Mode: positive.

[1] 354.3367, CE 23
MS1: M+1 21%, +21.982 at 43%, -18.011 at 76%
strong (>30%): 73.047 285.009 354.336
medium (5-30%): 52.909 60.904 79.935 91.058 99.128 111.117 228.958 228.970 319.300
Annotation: Likely siloxane background ion. Observed at 5.1 min.

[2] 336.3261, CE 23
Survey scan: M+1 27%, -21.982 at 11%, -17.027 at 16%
strong (>30%): 319.299 [C22H39O+ (NH3 lost)] 336.326 [precursor]
medium (5-30%): 301.289 [C22H37+ (H2O + NH3 lost)]
weak (<5%): 64.957 95.086 [C7H11+] 98.999 109.101 [C8H13+] 123.117 [C9H15+] 147.117 [C11H15+] 150.806 158.948 228.960 228.972 240.233 [C15H30NO+ (C7H12 lost)] 314.040
Annotation: Ion formula C22H42NO+; adduct and structure open. Observed at 5.1 min.

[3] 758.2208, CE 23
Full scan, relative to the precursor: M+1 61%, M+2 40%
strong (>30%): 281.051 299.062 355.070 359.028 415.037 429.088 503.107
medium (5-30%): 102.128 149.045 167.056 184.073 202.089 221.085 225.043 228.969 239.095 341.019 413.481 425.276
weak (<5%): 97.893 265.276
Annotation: No confident formula. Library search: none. Observed at 5.0 min.

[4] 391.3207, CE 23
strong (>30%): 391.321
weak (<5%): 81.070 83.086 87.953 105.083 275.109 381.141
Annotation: Best ion formula, uncertain: C25H43O3+. A better scan would help confirm this. The spectrum may be mixed. Observed at 5.0 min.

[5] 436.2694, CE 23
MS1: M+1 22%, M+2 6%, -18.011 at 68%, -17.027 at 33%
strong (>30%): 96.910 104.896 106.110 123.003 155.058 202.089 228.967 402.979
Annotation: Best ion formula, uncertain: C24H38NO6+. A better scan would help confirm this. Much of the strong signal is not assigned to this ion. Observed at 5.1 min.

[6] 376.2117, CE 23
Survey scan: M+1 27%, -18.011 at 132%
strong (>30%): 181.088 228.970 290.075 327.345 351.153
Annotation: Best ion formula, uncertain: C21H30NO5+. A better scan would help confirm this. Observed at 5.0 min.

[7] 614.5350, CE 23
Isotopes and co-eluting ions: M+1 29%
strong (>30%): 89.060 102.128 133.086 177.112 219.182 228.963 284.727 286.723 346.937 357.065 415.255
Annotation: Ion formula C36H72NO6+; adduct and structure open. A better scan would help confirm this. Observed at 5.1 min.

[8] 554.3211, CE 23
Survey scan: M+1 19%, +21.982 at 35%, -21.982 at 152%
strong (>30%): 164.009 [C2H8NNaO4P+] 511.279 [C25H45NaO7P+ (C2H5N lost)] 554.321 [precursor]
medium (5-30%): 120.966 391.322 [C25H43O3+] 413.303
Annotation: Probably PE O-22:3, C27H50NO7P, as [M+Na]+. Observed at 5.0 min.

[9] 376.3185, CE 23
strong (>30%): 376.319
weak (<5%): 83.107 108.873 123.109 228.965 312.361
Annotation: Ion formula C22H43NNaO2+; adduct and structure open. Another ion of the same compound would help confirm this. The spectrum may be mixed. Observed at 5.1 min.

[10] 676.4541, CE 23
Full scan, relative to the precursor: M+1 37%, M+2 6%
strong (>30%): 184.073 [C5H15NO4P+] 676.454 [precursor]
Annotation: Ion formula C35H67NO9P+; adduct and structure open. A better scan would help confirm this. Observed at 5.1 min.

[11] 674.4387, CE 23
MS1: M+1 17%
strong (>30%): 184.073 [C5H15NO4P+] 674.439 [precursor]
weak (<5%): 133.086
Annotation: Tentatively the lipid PS 29:1 (C35H66NO10P, [M+H-H2O]+). Observed at 5.1 min.

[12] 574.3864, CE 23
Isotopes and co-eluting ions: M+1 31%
strong (>30%): 184.073 [C5H15NO4P+]
medium (5-30%): 574.388 [precursor]
Annotation: Probably LPC 22:3, C30H56NO7P, as [M+H]+. Observed at 5.0 min.

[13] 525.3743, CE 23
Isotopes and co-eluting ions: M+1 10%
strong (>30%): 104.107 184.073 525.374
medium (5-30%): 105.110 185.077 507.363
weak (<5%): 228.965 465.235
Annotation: Ion formula C26H55NO7P+; adduct and structure open. Likely class: Glycerophospholipids. The selected precursor is its M+1 isotope peak. Observed at 5.1 min.

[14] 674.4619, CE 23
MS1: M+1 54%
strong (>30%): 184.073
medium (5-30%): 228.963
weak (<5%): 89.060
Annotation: Candidate ion formulas, none certain: C39H64NO8+, score 0.48. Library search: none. Observed at 5.0 min.

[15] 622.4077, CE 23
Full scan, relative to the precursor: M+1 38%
strong (>30%): 184.073 [C5H15NO4P+] 622.406 [precursor]
weak (<5%): 228.967
Annotation: Probably PC 23:1;O, C31H60NO9P, as [M+H]+. Observed at 5.1 min.

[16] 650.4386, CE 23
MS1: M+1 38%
strong (>30%): 184.073 [C5H15NO4P+] 650.439 [precursor]
Annotation: Likely formula C33H64NO9P ([M+H]+, ion C33H65NO9P+). Likely class: Glycerophospholipids. Observed at 5.0 min.

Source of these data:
Organism: Homo sapiens
Mass spectrometer: Thermo Orbitrap Exploris 240
Preparation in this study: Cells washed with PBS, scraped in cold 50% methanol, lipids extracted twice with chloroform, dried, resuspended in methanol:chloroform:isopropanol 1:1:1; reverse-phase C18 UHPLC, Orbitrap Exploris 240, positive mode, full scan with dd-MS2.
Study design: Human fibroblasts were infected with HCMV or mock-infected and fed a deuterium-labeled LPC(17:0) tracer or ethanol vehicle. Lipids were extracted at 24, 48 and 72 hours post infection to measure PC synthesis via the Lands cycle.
Material: cultured fibroblast cells
Treatment: HCMV infection (TB40/E-GFP)
Time: 48 hours post infection
Strain: HFF-hTERT fibroblasts
Project: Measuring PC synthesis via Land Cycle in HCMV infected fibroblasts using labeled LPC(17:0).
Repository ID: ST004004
